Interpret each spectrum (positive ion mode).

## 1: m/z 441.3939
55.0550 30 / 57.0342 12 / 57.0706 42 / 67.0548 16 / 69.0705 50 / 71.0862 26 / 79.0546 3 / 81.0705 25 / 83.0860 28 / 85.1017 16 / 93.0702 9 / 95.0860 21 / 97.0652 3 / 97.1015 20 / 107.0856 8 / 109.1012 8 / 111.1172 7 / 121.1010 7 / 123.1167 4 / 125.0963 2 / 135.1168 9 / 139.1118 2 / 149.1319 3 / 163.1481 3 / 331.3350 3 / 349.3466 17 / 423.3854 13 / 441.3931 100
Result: A weak lead: MG 24:1, C27H52O4, [M+H]+. It comes off at 8.5 min.
Assigned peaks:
  441.3931 C27H53O4+ (precursor)
  423.3854 C27H51O3+ (loss of H2O)
  349.3466 C24H45O+ (loss of C3H8O3)
  331.3350 C24H43+
  163.1481 C12H19+
  149.1319 C11H17+
  139.1118 C9H15O+
  135.1168 C10H15+
  125.0963 C8H13O+
  123.1167 C9H15+
  121.1010 C9H13+
  111.1172 C8H15+
  109.1012 C8H13+
  107.0856 C8H11+
  97.1015 C7H13+
  97.0652 C6H9O+
  95.0860 C7H11+
  93.0702 C7H9+
  85.1017 C6H13+
  83.0860 C6H11+
  81.0705 C6H9+
  79.0546 C6H7+
  71.0862 C5H11+
  69.0705 C5H9+
  67.0548 C5H7+
  57.0706 C4H9+
  57.0342 C3H5O+
  55.0550 C4H7+

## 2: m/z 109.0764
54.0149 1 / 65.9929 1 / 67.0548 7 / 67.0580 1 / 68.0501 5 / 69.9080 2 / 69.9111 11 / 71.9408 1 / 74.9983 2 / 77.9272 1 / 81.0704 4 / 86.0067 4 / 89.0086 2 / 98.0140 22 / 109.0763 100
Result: Ion C6H9N2+, likely [M+H]+ of C6H8N2; structure open. It comes off at 8.4 min.

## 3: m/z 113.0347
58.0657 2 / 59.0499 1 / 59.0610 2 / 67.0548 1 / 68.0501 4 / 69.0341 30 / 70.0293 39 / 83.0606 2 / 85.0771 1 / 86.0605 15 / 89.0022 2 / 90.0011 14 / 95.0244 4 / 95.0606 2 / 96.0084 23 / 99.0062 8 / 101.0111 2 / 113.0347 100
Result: [M+H]+ of C4H4N2O2; best candidate, uncertain: Uracil, O=c1cc[nH]c(=O)[nH]1. It comes off at 8.5 min.

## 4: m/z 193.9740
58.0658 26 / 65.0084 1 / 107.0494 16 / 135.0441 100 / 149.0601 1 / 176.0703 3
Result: No confident match or formula. It comes off at 8.5 min.

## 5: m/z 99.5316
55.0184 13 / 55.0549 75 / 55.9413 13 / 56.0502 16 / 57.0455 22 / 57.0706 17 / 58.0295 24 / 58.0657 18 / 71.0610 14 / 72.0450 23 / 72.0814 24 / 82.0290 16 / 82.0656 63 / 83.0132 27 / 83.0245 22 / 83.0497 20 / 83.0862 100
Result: Unknown. It comes off at 8.6 min.

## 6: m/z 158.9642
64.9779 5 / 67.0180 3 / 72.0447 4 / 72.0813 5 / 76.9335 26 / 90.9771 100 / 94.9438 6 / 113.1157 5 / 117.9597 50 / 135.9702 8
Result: Reads as inorganic or metal-containing ion. It comes off at 8.6 min.

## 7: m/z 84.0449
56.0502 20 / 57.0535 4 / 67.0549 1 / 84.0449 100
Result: Ion C4H6NO+, likely [M+H]+ of C4H5NO; structure open. It comes off at 8.4 min.
Assigned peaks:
  84.0449 C4H6NO+ (precursor)
  56.0502 C3H6N+ (loss of CO)

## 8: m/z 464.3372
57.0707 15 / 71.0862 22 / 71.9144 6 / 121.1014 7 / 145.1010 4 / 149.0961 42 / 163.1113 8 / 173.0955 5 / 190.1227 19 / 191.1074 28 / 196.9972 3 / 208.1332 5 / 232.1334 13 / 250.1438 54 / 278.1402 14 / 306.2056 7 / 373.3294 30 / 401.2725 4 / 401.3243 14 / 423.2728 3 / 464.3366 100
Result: Ion formula probably C27H46NO5+. It comes off at 8.6 min.
Assigned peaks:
  464.3366 C27H46NO5+ (precursor)
  306.2056 C18H28NO3+
  278.1402 C15H20NO4+
  250.1438 C14H20NO3+
  232.1334 C14H18NO2+
  208.1332 C12H18NO2+
  191.1074 C12H15O2+
  190.1227 C12H16NO+
  163.1113 C11H15O+
  149.0961 C10H13O+
  145.1010 C11H13+
  121.1014 C9H13+
  71.0862 C5H11+
  57.0707 C4H9+

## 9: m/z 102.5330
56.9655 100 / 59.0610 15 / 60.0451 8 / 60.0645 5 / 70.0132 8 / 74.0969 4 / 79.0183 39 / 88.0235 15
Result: No annotation. It comes off at 8.5 min.

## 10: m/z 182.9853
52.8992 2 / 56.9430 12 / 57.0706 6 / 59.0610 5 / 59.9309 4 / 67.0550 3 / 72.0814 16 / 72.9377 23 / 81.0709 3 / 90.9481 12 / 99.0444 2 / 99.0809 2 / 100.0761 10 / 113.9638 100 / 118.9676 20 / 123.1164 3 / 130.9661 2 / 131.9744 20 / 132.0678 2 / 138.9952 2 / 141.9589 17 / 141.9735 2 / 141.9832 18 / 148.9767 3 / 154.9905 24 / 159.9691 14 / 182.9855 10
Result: Reads as inorganic or metal-containing ion. It comes off at 8.6 min.

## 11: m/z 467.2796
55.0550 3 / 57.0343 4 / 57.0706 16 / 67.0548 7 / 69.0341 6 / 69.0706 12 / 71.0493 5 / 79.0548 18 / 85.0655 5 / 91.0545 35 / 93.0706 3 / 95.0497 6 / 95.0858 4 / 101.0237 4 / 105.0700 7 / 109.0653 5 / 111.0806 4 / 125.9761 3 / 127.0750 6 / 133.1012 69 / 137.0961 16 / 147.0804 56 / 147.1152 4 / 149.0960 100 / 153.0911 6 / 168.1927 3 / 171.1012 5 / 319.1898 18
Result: Ion formula C29H39O5+; adduct and structure open. It comes off at 8.6 min.
Assigned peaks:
  319.1898 C19H27O4+
  171.1012 C9H15O3+
  153.0911 C9H13O2+
  149.0960 C10H13O+
  147.0804 C10H11O+
  137.0961 C9H13O+
  133.1012 C10H13+
  127.0750 C7H11O2+
  109.0653 C7H9O+
  105.0700 C8H9+
  101.0237 C4H5O3+
  95.0858 C7H11+
  95.0497 C6H7O+
  91.0545 C7H7+
  85.0655 C5H9O+
  79.0548 C6H7+
  71.0493 C4H7O+
  69.0706 C5H9+
  69.0341 C4H5O+
  67.0548 C5H7+
  57.0706 C4H9+
Possible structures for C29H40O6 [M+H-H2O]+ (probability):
  CCCc1ccc(C2OC(C(O)CO)C3OC(c4ccc(CCC)cc4)OC(CCC)C3O2)cc1 30%
  not listed 70%

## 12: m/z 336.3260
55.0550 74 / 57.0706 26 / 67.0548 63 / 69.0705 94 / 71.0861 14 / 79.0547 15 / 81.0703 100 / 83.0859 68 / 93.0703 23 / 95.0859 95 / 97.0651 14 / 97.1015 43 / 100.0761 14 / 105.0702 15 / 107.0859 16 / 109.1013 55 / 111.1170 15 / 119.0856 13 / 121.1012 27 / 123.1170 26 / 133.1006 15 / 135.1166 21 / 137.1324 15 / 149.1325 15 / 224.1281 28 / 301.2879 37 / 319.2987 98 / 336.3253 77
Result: A weak lead: FA 22:2 amide, C22H41NO, [M+H]+. It comes off at 8.7 min.
Assigned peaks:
  336.3253 C22H42NO+ (precursor)
  319.2987 C22H39O+ (loss of NH3)
  149.1325 C11H17+
  137.1324 C10H17+
  135.1166 C10H15+
  133.1006 C10H13+
  123.1170 C9H15+
  121.1012 C9H13+
  119.0856 C9H11+
  111.1170 C8H15+
  109.1013 C8H13+
  107.0859 C8H11+
  105.0702 C8H9+
  100.0761 C5H10NO+
  97.1015 C7H13+
  97.0651 C6H9O+
  95.0859 C7H11+
  93.0703 C7H9+
  83.0859 C6H11+
  81.0703 C6H9+
  79.0547 C6H7+
  71.0861 C5H11+
  69.0705 C5H9+
  67.0548 C5H7+
  57.0706 C4H9+
  55.0550 C4H7+

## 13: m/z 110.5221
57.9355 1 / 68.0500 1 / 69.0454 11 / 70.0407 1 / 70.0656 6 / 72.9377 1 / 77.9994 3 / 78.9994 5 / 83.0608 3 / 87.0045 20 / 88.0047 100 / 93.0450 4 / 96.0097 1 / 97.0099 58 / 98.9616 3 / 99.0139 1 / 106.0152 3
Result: Unknown. It comes off at 8.6 min.

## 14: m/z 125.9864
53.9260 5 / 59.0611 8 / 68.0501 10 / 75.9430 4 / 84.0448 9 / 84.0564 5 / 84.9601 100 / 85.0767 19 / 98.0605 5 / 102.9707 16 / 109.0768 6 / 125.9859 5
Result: Reads as inorganic or metal-containing ion. A better scan would help confirm this. It comes off at 8.6 min.

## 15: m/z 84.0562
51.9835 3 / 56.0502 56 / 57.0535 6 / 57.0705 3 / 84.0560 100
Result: Ion formula probably C3H6N3+. A better scan would help confirm this. It comes off at 8.7 min.

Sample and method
Instrument: Q Exactive Plus
Sample: method: C18 reverse phase, positive mode, Q Exactive Plus; setting: city: Newalla; state: OK; material: backyard soil; extract: methanol/dichloromethane/ethyl acetate/acetonitrile 1:1:1:1
Title: Universtiy of Oklahoma USA soils 2019
MassIVE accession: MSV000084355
